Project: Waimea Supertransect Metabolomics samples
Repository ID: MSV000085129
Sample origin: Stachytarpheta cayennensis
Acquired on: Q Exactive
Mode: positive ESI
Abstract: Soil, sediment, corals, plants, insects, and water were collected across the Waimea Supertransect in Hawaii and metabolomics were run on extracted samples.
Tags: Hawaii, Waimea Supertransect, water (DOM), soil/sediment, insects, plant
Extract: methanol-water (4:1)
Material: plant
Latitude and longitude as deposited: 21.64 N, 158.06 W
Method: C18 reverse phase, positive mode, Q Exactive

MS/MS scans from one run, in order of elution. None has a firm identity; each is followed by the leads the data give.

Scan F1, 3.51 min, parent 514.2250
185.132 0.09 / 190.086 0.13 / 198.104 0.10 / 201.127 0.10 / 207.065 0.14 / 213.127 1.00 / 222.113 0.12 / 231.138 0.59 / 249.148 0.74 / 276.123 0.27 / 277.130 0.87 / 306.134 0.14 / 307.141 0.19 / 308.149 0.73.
Best ion formula, uncertain: C22H37NNaO11+. Another ion of the same compound would help confirm this.
Peak formulas, by exact mass: 185.132: C14H17+; 190.086: C11H12NO2+; 198.104: C14H14O+•; 201.127: C14H17O+; 207.065: C11H11O4+; 213.127: C15H17O+; 222.113: C12H16NO3+; 231.138: C15H19O2+; 249.148: C15H21O3+; 276.123: C15H18NO4+; 277.130: C15H19NO4+•; 307.141: C14H22NNaO5+•; 308.149: C16H22NO5+

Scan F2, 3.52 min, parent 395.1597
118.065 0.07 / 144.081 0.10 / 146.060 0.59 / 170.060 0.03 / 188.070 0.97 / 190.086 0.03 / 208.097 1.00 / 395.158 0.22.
Ion C22H23N2O5+, likely [M+H]+ of C22H22N2O5; structure open.
Peak formulas, by exact mass: 118.065: C8H8N+; 144.081: C10H10N+; 146.060: C9H8NO+; 188.070: C11H10NO2+; 208.097: C11H14NO3+ (C11H9NO2 lost); 395.158: precursor

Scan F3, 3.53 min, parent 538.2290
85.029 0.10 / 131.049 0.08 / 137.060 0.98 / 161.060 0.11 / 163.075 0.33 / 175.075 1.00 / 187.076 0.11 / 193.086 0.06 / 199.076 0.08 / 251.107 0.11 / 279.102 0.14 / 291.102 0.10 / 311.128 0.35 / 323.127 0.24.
[M+NH4]+ of C26H32O11; a weak lead is COc1cc(C2Oc3c(OC)cc(C=CCO)cc3C2COC2OC(CO)C(O)C(O)C2O)ccc1O or something close to it. Likely class: 2-arylbenzofuran flavonoids.
Possible structures for C26H32O11 [M+NH4]+ (probability): Dehydrodiconiferyl alcohol 4-O-beta-D-glucopyranoside, COc1cc(C2Oc3c(OC)cc(C=CCO)cc3C2CO)ccc1OC1OC(CO)C(O)C(O)C1O, p=0.30; COc1cc(C2Oc3c(OC)cc(C=CCO)cc3C2COC2OC(CO)C(O)C(O)C2O)ccc1O, p=0.05; COc1cc(C2Oc3c(OC)cc(C=CCOC4OC(CO)C(O)C(O)C4O)cc3C2CO)ccc1O, p=0.05; other, p=0.60
Peak formulas, by exact mass: 85.029: C4H5O2+; 131.049: C9H7O+; 137.060: C8H9O2+; 161.060: C10H9O2+; 163.075: C10H11O2+; 175.075: C11H11O2+; 187.076: C12H11O2+; 193.086: C11H13O3+; 199.076: C13H11O2+; 251.107: C17H15O2+; 279.102: C18H15O3+; 291.102: C19H15O3+; 311.128: C19H19O4+

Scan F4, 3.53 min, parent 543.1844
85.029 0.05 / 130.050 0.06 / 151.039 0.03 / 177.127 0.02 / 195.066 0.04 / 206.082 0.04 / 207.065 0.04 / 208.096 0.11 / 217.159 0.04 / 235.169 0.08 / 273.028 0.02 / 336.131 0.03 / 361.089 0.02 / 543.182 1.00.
Composition C26H32NaO11+; not identified further. Likely class: 2-arylbenzofuran flavonoids. Another ion of the same compound would help confirm this.
Peak formulas, by exact mass: 85.029: C4H5O2+; 151.039: C8H7O3+; 177.127: C12H17O+; 195.066: C10H11O4+; 207.065: C11H11O4+; 217.159: C15H21O+; 235.169: C15H23O2+; 361.089: C16H18NaO8+ (C10H14O3 lost); 543.182: precursor

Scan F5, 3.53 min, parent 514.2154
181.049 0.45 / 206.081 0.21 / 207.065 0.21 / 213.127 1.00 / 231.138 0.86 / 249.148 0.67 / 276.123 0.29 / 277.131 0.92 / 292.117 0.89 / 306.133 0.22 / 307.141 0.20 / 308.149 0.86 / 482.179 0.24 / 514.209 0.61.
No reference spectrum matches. Formula: undetermined.

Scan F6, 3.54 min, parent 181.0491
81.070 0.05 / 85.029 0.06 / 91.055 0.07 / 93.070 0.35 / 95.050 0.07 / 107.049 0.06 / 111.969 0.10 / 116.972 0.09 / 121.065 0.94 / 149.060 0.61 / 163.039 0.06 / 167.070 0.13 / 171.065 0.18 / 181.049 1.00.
Best ion formula, uncertain: C9H9O4+. A better scan would help confirm this.
Peak formulas, by exact mass: 81.070: C6H9+ (C3O4 lost); 85.029: C4H5O2+ (C5H4O2 lost); 91.055: C7H7+ (C2H2O4 lost); 93.070: C7H9+ (C2O4 lost); 95.050: C6H7O+ (C3H2O3 lost); 107.049: C7H7O+ (C2H2O3 lost); 163.039: C9H7O3+ (H2O lost); 181.049: precursor

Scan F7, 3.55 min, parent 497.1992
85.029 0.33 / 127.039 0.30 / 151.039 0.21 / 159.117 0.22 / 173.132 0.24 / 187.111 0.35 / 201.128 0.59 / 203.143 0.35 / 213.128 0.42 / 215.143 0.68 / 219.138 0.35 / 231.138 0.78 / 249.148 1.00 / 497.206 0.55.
Ion C24H33O11+, likely [M+H]+ of C24H32O11; structure open.
Peak formulas, by exact mass: 85.029: C4H5O2+; 127.039: C6H7O3+; 151.039: C8H7O3+; 159.117: C12H15+; 173.132: C13H17+; 187.111: C13H15O+; 201.128: C14H17O+; 203.143: C14H19O+; 213.128: C15H17O+; 215.143: C15H19O+; 219.138: C14H19O2+; 231.138: C15H19O2+; 249.148: C15H21O3+; 497.206: precursor

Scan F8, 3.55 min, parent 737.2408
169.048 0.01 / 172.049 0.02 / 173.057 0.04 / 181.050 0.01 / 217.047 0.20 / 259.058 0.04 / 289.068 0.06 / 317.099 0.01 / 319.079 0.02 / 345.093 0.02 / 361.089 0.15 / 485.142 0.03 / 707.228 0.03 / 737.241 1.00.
Ion C36H42NaO15+, likely [M+Na]+ of C36H42O15; structure open.
Peak formulas, by exact mass: 173.057: C9H10NaO2+; 181.050: C9H9O4+; 217.047: C10H10NaO4+; 259.058: C12H12NaO5+; 289.068: C13H14NaO6+; 319.079: C14H16NaO7+; 361.089: C16H18NaO8+; 485.142: C23H26NaO10+; 737.241: precursor

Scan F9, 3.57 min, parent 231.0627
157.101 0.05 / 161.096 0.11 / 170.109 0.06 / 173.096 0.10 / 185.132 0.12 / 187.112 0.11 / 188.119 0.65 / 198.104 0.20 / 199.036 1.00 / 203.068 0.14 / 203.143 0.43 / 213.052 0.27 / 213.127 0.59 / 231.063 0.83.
Ion C11H12NaO4+, likely [M+Na]+ of C11H12O4; structure open.

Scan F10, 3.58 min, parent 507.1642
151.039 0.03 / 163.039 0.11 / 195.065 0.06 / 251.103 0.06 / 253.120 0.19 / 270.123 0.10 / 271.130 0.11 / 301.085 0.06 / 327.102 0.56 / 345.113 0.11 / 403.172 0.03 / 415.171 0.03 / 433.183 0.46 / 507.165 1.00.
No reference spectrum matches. Candidate ion formulas, none certain: C20H31N2O11S+, score 0.39. Mass differences fit C6H10O5 to 345.113, C6H12O6 to 327.102.

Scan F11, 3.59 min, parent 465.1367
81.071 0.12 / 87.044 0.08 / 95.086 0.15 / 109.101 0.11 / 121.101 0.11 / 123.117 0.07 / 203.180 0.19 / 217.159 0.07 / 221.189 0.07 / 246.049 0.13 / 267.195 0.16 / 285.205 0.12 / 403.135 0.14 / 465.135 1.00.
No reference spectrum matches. Formula: undetermined. Small ions: 123.117 C9H15+, 121.101 C9H13+, 109.101 C8H13+, 95.086 C7H11+, 87.044 C4H7O2+, 81.071 C6H9+.

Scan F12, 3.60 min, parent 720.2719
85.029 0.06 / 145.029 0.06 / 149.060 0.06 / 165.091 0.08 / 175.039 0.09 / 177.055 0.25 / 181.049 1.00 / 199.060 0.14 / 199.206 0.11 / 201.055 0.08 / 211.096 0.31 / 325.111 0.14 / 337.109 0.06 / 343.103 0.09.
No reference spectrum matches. Candidate ion formulas, none certain: C31H46NO18+, score 0.58. If right, neutral C31H42O18, [M+NH4]+. Assuming C31H46NO18+: fragment formulas: 343.103 C15H19O9+, 337.109 C20H17O5+, 211.096 C11H15O4+, 201.055 C12H9O3+, 199.206 C13H27O+, 199.060 C9H11O5+, 181.049 C9H9O4+, 177.055 C10H9O3+, 175.039 C10H7O3+, 165.091 C10H13O2+, 149.060 C9H9O2+, 145.029 C9H5O2+, 85.029 C4H5O2+.

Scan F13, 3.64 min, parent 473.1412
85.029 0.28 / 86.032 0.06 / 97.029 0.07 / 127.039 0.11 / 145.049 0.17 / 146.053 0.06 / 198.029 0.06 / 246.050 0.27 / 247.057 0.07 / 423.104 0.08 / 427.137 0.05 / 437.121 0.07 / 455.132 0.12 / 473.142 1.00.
Best ion formula, uncertain: C22H26NaO10+.
Peak formulas, by exact mass: 85.029: C4H5O2+; 97.029: C5H5O2+; 127.039: C6H7O3+; 145.049: C6H9O4+; 198.029: C10H7NaO3+•; 246.050: C11H11NaO5+•; 427.137: C21H24NaO8+ (CH2O2 lost); 455.132: C22H24NaO9+ (H2O lost); 473.142: precursor

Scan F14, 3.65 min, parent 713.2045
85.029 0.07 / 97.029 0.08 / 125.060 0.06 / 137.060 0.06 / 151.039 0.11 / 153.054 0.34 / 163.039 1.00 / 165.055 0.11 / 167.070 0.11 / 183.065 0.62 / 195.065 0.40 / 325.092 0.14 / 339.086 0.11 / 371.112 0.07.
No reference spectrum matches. Candidate ion formulas, none certain: C28H42O19P+, score 0.53; C33H38NaO16+, score 0.36. If right, neutral C28H41O19P, [M+H]+. Assuming C28H42O19P+: assigned ions: 371.112 C13H24O10P+, 339.086 C19H15O6+, 325.092 C15H17O8+, 195.065 C10H11O4+, 183.065 C9H11O4+, 167.070 C9H11O3+, 165.055 C9H9O3+, 163.039 C9H7O3+, 153.054 C8H9O3+, 151.039 C8H7O3+, 137.060 C8H9O2+, 125.060 C7H9O2+, 97.029 C5H5O2+, 85.029 C4H5O2+.

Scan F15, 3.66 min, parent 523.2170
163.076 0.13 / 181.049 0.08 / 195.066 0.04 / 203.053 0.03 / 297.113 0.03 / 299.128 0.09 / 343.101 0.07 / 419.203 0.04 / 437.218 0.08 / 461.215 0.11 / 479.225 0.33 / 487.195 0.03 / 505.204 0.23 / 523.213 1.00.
Best ion formula, uncertain: C24H36NaO11+.
Peak formulas, by exact mass: 163.076: C10H11O2+; 181.049: C9H9O4+; 195.066: C10H11O4+; 203.053: C6H12NaO6+; 343.101: C13H20NaO9+ (C11H16O2 lost); 437.218: C23H33O8+ (CH3NaO3 lost); 461.215: C23H34NaO8+ (CH2O3 lost); 479.225: C23H36NaO9+ (CO2 lost); 505.204: C24H34NaO10+ (H2O lost); 523.213: precursor
